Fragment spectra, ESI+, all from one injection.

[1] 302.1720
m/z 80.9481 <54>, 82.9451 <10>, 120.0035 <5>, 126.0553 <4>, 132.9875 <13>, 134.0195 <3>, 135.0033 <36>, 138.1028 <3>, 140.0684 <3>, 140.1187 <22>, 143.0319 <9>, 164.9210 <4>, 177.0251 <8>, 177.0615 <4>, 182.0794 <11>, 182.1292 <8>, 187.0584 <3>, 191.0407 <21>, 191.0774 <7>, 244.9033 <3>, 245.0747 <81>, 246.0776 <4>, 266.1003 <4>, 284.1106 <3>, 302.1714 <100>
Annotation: Mass differences fit C6H10O5 to 140.1187. Small ions: 140.1187 C7H14N3+, 126.0553 C6H8NO2+. Formula: undetermined. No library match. RT = 0.3 min

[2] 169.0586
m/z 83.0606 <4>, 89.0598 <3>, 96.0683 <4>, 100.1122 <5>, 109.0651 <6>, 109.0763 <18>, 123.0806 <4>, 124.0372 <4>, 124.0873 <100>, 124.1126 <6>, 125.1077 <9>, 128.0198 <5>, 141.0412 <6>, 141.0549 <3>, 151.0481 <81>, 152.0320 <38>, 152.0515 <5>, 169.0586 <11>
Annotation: Composition C5H10N2NaO3+; not identified further. RT = 0.3 min

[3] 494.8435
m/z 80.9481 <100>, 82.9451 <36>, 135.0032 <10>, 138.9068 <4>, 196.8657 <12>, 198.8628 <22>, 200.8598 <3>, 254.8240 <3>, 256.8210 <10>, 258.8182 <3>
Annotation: Reads as inorganic or metal-containing ion. Estimated probability 0.80. RT = 0.3 min

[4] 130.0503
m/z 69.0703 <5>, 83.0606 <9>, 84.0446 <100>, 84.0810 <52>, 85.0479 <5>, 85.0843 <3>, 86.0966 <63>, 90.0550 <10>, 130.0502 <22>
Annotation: Likely Pyroglutamic acid, O=C1CCC(C(=O)O)N1 (C5H7NO3, [M+H]+). RT = 0.3 min

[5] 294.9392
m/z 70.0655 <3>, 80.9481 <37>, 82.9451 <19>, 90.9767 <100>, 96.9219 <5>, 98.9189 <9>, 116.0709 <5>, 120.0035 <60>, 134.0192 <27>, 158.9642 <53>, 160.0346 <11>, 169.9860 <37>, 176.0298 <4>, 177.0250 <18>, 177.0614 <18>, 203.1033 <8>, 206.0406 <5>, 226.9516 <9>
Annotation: Probably not a sample metabolite as such: salt cluster ion, C4O4F6Na3+. Estimated probability 0.97. RT = 0.2 min

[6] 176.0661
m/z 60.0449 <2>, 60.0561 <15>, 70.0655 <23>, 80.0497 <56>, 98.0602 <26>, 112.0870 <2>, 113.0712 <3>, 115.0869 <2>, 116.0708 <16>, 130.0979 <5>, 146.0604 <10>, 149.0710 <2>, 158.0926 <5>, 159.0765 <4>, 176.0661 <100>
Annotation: Tentative composition C5H10N3O4+. May be an in-source fragment. RT = 0.4 min

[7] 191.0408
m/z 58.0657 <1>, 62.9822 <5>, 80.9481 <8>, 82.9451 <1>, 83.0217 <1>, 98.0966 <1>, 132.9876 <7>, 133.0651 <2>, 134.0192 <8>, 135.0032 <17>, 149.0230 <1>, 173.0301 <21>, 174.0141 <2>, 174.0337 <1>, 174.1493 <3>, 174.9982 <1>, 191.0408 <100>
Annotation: Mass differences fit NH3 to 174.0141, H2O to 173.0301. Formula: undetermined. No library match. RT = 0.3 min

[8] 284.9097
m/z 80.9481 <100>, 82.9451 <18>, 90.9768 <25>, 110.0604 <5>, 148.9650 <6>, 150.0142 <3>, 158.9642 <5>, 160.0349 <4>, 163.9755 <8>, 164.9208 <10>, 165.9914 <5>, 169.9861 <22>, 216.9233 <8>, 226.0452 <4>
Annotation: Reads as inorganic or metal-containing ion. Estimated probability 0.80. RT = 0.3 min

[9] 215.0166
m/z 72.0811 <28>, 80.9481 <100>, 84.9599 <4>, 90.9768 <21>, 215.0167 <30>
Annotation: Reads as inorganic or metal-containing ion. Estimated probability 0.80. RT = 0.3 min

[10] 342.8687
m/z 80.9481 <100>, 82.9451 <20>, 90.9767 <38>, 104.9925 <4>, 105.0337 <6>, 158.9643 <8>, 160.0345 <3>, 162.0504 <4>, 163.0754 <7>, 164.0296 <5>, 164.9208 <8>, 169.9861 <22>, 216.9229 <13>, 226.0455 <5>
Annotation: Reads as inorganic or metal-containing ion. Estimated probability 0.80. RT = 0.3 min

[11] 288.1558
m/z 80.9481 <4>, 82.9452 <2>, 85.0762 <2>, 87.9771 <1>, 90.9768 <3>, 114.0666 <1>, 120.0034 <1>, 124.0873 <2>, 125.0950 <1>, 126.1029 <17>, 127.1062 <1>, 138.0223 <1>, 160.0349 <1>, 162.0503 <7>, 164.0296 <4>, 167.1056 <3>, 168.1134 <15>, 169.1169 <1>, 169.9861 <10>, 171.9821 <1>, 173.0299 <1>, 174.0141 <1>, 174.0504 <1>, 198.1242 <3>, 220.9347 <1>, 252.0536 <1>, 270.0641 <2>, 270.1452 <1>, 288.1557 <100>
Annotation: Mass differences fit C6H10O5 to 126.1029. Small ions: 168.1134 C8H14N3O+, 126.1029 C6H12N3+, 124.0873 C6H10N3+, 114.0666 C4H8N3O+, 85.0762 C4H9N2+. Formula: undetermined. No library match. RT = 0.3 min

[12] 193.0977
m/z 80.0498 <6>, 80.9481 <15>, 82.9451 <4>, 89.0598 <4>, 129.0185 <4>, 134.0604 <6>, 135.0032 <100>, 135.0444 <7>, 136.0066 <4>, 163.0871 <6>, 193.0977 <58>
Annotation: Tentative composition C10H13N2O2+. This ion alone may not settle the call. Much of the strong signal is not assigned to this ion. RT = 0.4 min

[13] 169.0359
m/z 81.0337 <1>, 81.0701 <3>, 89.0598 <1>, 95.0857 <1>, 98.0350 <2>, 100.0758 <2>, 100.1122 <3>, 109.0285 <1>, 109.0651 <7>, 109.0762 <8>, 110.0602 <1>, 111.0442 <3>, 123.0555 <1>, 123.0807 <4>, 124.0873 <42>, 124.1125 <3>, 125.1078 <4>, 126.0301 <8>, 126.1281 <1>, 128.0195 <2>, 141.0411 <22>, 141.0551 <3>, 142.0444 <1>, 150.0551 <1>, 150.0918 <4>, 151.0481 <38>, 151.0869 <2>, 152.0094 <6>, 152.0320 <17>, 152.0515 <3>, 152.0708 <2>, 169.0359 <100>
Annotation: Composition C5H5N4O3+; not identified further. RT = 0.3 min

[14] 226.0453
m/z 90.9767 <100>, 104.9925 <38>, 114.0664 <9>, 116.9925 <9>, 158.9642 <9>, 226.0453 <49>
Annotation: Reads as inorganic or metal-containing ion. Estimated probability 0.80. RT = 0.4 min

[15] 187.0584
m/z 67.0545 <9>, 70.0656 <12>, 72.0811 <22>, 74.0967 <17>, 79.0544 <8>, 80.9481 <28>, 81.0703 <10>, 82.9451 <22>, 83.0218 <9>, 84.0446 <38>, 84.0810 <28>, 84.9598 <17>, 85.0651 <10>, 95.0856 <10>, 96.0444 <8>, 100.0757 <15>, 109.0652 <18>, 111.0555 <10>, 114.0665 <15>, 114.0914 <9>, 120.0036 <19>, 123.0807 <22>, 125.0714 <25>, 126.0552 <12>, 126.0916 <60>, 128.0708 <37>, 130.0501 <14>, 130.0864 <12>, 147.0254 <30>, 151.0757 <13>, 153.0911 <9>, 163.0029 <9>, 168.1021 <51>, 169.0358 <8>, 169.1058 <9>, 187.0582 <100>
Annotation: Small ions: 130.0501 C5H8NO3+, 114.0665 C4H8N3O+, 111.0555 C5H7N2O+, 96.0444 C5H6NO+, 85.0651 C5H9O+, 84.0446 C4H6NO+, 79.0544 C6H7+, 67.0545 C5H7+. Often a marker: 84.0446 (glutamate or glutamine fragment); isomers are possible. Formula: undetermined. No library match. RT = 0.3 min

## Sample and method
Species: Homo sapiens
Instrument: Q Exactive
Material: serum
Project: U19 T1000 Serum Untargeted Metabolomics
Accession: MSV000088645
